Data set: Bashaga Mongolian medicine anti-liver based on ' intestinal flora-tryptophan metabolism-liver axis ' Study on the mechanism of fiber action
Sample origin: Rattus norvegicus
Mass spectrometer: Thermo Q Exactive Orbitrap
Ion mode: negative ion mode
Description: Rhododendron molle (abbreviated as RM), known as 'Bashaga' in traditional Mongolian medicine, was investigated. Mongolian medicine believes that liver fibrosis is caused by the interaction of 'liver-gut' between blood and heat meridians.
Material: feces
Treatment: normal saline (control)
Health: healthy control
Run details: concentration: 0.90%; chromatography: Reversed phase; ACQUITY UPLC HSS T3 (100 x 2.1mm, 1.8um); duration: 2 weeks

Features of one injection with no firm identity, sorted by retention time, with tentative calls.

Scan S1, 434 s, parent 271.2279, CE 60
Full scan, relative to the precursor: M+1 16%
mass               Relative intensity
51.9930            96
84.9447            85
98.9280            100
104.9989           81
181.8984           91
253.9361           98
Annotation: Tentative composition C16H31O3-. Some main peaks are unassigned, so the spectrum may be mixed.

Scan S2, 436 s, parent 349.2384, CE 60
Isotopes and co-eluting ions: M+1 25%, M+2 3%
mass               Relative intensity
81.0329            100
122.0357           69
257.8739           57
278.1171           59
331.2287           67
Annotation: Composition C21H33O4-; not identified further. Some main peaks are unassigned, so the spectrum may be mixed.

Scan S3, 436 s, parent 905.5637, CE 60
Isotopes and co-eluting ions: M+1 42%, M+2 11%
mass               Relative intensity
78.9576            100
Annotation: Tentative composition C42H87N2O14P2-. This ion alone may not settle the call.

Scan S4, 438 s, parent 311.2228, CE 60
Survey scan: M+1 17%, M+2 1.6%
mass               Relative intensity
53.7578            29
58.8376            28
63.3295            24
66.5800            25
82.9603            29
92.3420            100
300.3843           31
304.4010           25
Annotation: Composition C18H31O4-; not identified further. This scan alone may not settle the call. Some main peaks are unassigned, so the spectrum may be mixed.

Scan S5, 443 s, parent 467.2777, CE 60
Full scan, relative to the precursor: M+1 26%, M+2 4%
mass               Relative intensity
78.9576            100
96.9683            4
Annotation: Tentative composition C22H44O8P-. This scan alone may not settle the call.

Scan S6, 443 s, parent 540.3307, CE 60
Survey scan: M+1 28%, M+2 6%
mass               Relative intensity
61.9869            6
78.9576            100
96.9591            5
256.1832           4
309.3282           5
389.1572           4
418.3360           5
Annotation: Composition C25H51NO9P-; not identified further. This scan alone may not settle the call.

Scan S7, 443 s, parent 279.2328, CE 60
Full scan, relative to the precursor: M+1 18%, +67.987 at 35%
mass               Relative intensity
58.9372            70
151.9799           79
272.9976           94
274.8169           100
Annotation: Tentative composition C18H31O2-. Some main peaks are unassigned, so the spectrum may be mixed.

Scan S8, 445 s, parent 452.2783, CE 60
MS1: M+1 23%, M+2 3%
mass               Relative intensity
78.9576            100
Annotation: Composition C21H43NO7P-; not identified further. This scan alone may not settle the call.

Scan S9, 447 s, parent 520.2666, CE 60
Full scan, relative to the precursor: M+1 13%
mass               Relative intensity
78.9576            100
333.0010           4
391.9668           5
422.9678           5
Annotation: Tentative composition C22H44NNaO9P-. This ion alone may not settle the call.

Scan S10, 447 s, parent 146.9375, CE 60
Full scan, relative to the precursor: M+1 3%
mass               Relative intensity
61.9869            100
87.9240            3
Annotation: Likely inorganic or metal-containing ion. Estimated probability 0.80.

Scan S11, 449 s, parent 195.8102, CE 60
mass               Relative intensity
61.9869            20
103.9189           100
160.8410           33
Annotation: Likely inorganic or metal-containing ion. This scan alone may not settle the call. Estimated probability 0.78. The spectrum may be mixed.

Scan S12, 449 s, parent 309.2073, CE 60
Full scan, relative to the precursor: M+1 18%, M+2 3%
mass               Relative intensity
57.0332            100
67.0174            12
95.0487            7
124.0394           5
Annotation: Tentative composition C18H29O4-. This scan alone may not settle the call.

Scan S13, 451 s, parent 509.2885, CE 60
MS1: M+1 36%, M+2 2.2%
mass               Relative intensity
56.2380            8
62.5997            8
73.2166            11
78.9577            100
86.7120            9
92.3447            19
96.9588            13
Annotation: Tentative composition C24H46O9P-. This scan alone may not settle the call.

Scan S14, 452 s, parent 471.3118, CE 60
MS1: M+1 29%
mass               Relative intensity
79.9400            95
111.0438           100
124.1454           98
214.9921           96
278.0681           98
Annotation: Tentative composition C29H43O5-. This scan alone may not settle the call. Some main peaks are unassigned, so the spectrum may be mixed.

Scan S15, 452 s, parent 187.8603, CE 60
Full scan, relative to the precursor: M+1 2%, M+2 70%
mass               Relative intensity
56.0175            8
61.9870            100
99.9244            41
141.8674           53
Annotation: Likely inorganic or metal-containing ion. This scan alone may not settle the call. Estimated probability 0.69.

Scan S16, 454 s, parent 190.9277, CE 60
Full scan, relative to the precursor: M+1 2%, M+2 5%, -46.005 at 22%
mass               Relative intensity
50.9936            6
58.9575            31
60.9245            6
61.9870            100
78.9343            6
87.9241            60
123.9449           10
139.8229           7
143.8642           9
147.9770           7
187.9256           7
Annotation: Likely inorganic or metal-containing ion. Estimated probability 0.80.

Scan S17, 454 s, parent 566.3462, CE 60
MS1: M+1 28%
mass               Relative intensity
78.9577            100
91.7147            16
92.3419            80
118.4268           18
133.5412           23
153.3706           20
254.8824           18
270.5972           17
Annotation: Tentative composition C27H53NO9P-. This scan alone may not settle the call. Some main peaks are unassigned, so the spectrum may be mixed.

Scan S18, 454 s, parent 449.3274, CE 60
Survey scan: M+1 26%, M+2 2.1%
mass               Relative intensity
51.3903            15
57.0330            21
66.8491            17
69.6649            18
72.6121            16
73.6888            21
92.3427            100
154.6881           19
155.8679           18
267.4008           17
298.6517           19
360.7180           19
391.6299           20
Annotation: Tentative composition C27H45O5-. This scan alone may not settle the call. Some main peaks are unassigned, so the spectrum may be mixed.

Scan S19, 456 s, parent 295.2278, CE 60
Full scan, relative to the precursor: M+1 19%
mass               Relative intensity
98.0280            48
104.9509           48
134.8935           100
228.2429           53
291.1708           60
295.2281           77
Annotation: Tentative composition C18H31O3-. Some main peaks are unassigned, so the spectrum may be mixed.
